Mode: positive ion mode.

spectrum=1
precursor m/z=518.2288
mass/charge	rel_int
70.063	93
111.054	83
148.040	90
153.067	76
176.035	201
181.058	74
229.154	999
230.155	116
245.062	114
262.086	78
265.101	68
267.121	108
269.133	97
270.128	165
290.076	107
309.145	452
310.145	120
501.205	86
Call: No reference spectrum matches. Ranked ion formulas (unconfirmed): C26H36N3O6S+ (100% of fragment height). Low-mass fragments fit 70.063 C4H8N+. tR 204 s.

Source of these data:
Study organism: Homo sapiens
Acquired on: maXis
Study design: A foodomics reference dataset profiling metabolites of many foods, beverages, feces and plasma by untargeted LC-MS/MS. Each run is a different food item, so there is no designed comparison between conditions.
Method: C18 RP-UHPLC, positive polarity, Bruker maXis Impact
Extract: ethanol
Title: CIAO C18-LC-MS/MS Positive Polarity
